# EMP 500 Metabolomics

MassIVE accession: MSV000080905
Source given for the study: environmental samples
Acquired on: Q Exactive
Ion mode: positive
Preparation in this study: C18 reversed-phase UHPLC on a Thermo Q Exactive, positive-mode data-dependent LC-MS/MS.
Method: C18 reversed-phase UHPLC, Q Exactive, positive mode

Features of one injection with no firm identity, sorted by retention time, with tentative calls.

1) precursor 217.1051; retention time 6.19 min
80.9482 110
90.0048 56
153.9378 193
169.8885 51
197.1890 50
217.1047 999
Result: Likely inorganic or metal-containing ion. A better scan would help confirm this.

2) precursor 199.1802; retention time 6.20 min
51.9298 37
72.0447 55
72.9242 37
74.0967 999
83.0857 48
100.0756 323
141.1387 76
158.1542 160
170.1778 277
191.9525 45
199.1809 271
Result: C11H23N2O+; most likely C11H22N2O as [M+H]+. No structure assigned.
Possible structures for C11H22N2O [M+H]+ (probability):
- 3-cyclohexyl-1,1-diethylurea, CCN(CC)C(=O)NC1CCCCC1 (0.36)
- other (0.64)
Annotated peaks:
- m/z 199.1809 C11H23N2O+ precursor
- m/z 158.1542 C9H20NO+ (loss of C2H3N)
- m/z 141.1387 C8H17N2+ (loss of C3H6O)
- m/z 100.0756 C5H10NO+ (loss of C6H13N)
- m/z 83.0857 C6H11+ (loss of C5H12N2O)
- m/z 74.0967 C4H12N+ (loss of C7H11NO)
- m/z 72.0447 C3H6NO+ (loss of C8H17N)

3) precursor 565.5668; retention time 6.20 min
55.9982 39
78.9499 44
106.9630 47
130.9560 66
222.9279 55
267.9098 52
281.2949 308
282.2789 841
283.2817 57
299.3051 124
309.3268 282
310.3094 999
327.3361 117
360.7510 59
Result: [M+H]+ of C36H72N2O2; probably N-[2-(hexadecanoylamino)ethyl]octadecanamide, CCCCCCCCCCCCCCCCCC(=O)NCCNC(=O)CCCCCCCCCCCCCCC or a near isomer. Class: Fatty Acyls.
Possible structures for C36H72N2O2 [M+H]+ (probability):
- N-[2-(hexadecanoylamino)ethyl]octadecanamide, CCCCCCCCCCCCCCCCCC(=O)NCCNC(=O)CCCCCCCCCCCCCCC (0.73)
- other (0.27)
Annotated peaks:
- m/z 327.3361 C20H43N2O+
- m/z 310.3094 C20H40NO+
- m/z 309.3268 C20H41N2+
- m/z 299.3051 C18H39N2O+
- m/z 282.2789 C18H36NO+
- m/z 281.2949 C18H37N2+

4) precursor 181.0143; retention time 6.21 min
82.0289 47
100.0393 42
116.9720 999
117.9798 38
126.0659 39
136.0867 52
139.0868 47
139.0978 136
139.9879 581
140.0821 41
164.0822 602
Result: Likely inorganic or metal-containing ion. A better scan would help confirm this.

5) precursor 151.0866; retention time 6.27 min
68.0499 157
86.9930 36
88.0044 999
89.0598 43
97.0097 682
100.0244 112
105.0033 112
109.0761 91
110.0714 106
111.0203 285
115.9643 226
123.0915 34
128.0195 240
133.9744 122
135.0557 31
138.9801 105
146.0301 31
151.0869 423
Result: Ion formula probably C8H11N2O+. This spectrum alone may not be enough to confirm it. Some main peaks are unassigned, so the spectrum may be mixed.

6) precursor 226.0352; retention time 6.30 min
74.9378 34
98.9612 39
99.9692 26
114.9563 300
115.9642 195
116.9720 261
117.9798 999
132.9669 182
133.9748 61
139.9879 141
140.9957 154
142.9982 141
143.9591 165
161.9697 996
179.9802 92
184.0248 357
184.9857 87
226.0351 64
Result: Likely inorganic or metal-containing ion.

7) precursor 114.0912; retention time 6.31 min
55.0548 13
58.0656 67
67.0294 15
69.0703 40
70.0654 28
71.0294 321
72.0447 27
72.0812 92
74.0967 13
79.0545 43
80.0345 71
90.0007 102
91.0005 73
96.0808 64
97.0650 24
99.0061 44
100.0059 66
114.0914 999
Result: The ion is C6H12NO+.

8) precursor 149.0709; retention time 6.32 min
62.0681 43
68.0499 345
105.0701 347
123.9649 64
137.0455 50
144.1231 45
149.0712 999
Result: C8H9N2O+; most likely C8H8N2O as [M+H]+. No structure assigned.

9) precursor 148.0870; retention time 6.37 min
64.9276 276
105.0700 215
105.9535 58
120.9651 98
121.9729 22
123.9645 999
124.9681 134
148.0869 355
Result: The ion is C8H10N3+. A better scan would help confirm this. Some main peaks are unassigned, so the spectrum may be mixed.

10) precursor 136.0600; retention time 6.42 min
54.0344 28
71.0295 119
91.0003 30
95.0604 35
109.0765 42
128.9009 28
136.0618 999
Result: Ion formula probably C4H10NO4+. A better scan would help confirm this.

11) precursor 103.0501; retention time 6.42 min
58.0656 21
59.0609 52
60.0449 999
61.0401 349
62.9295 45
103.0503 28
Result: [M+H]+ of C3H6N2O2, probably Acetylurea, CC(=O)NC(N)=O.
Possible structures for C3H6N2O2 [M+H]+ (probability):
- Acetylurea, CC(=O)NC(N)=O (0.80)
- other (0.20)
Annotated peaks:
- m/z 103.0503 C3H7N2O2+ precursor
- m/z 60.0449 C2H6NO+ (loss of HNCO)
- m/z 59.0609 C2H7N2+ (loss of CO2)

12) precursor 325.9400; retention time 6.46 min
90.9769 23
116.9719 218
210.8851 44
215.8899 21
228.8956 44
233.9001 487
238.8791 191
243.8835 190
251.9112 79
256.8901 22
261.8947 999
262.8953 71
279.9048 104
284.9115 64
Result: Likely inorganic or metal-containing ion.

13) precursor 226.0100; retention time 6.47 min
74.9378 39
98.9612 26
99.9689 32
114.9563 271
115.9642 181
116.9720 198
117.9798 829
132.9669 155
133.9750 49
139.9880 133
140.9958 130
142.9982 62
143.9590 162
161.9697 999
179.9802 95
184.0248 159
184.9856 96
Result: Likely inorganic or metal-containing ion.

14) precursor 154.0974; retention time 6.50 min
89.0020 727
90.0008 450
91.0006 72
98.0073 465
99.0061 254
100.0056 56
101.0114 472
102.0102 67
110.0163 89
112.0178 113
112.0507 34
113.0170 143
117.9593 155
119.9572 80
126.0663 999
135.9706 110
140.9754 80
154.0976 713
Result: C7H12N3O+; most likely C7H11N3O as [M+H]+. No structure assigned. Some main peaks are unassigned, so the spectrum may be mixed.

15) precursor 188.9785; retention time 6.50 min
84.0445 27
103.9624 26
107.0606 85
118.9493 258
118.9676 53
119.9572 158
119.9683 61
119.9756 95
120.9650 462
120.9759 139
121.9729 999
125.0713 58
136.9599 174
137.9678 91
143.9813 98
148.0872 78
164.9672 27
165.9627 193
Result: Likely inorganic or metal-containing ion.

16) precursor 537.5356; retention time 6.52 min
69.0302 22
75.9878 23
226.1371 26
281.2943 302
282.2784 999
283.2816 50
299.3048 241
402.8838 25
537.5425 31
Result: Tentatively N-[2-(hexadecanoylamino)ethyl]hexadecanamide, CCCCCCCCCCCCCCCC(=O)NCCNC(=O)CCCCCCCCCCCCCCC or a related isomer (C34H68N2O2, [M+H]+). Class: Fatty Acyls.
Possible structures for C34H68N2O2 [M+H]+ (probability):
- N-[2-(hexadecanoylamino)ethyl]hexadecanamide, CCCCCCCCCCCCCCCC(=O)NCCNC(=O)CCCCCCCCCCCCCCC (0.68)
- other (0.32)
Annotated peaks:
- m/z 299.3048 C18H39N2O+
- m/z 282.2784 C18H36NO+
- m/z 281.2943 C18H37N2+

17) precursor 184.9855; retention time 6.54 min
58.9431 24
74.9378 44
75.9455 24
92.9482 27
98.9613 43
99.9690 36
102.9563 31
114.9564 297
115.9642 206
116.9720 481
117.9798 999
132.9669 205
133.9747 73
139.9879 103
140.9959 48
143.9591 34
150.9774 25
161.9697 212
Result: Likely inorganic or metal-containing ion.

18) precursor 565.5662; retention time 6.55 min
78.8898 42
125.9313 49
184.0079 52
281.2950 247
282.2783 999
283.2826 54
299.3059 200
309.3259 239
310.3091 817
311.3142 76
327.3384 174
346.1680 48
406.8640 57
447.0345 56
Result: [M+H]+ of C36H72N2O2; probably N-[2-(hexadecanoylamino)ethyl]octadecanamide, CCCCCCCCCCCCCCCCCC(=O)NCCNC(=O)CCCCCCCCCCCCCCC or a near isomer. Class: Fatty Acyls.
Possible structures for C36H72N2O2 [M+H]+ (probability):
- N-[2-(hexadecanoylamino)ethyl]octadecanamide, CCCCCCCCCCCCCCCCCC(=O)NCCNC(=O)CCCCCCCCCCCCCCC (0.73)
- other (0.27)
Annotated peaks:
- m/z 327.3384 C20H43N2O+
- m/z 310.3091 C20H40NO+
- m/z 309.3259 C20H41N2+
- m/z 299.3059 C18H39N2O+
- m/z 282.2783 C18H36NO+
- m/z 281.2950 C18H37N2+

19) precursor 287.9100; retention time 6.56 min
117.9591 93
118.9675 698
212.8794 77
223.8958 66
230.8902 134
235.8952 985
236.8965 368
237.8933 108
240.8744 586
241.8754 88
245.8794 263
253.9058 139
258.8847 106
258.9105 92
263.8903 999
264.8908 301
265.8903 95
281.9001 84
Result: Likely inorganic or metal-containing ion.

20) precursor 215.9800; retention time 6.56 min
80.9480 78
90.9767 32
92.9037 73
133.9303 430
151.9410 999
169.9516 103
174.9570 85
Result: Likely inorganic or metal-containing ion.

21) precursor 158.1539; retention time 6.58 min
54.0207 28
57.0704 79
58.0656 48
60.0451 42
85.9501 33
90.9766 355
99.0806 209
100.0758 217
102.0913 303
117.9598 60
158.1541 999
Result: C9H20NO+; most likely C9H19NO as [M+H]+. No structure assigned.
Annotated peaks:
- m/z 158.1541 C9H20NO+ precursor
- m/z 102.0913 C5H12NO+ (loss of C4H8)
- m/z 100.0758 C5H10NO+ (loss of C4H10)
- m/z 99.0806 C6H11O+ (loss of C3H9N)
- m/z 60.0451 C2H6NO+ (loss of C7H14)
- m/z 58.0656 C3H8N+ (loss of C6H12O)
- m/z 57.0704 C4H9+ (loss of C5H11NO)

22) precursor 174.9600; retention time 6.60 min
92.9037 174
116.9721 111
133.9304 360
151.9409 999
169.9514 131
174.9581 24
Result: Likely inorganic or metal-containing ion.

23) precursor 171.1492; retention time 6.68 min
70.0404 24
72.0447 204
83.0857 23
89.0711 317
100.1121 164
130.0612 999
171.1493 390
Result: C9H19N2O+; most likely C9H18N2O as [M+H]+. No structure assigned.

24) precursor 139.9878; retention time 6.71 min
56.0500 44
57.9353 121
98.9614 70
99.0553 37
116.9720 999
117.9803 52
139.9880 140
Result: Likely inorganic or metal-containing ion.

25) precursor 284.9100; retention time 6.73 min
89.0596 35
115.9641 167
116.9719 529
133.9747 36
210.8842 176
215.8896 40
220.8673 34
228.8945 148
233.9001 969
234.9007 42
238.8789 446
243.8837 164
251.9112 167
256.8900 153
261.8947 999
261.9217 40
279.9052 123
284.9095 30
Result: Likely inorganic or metal-containing ion.
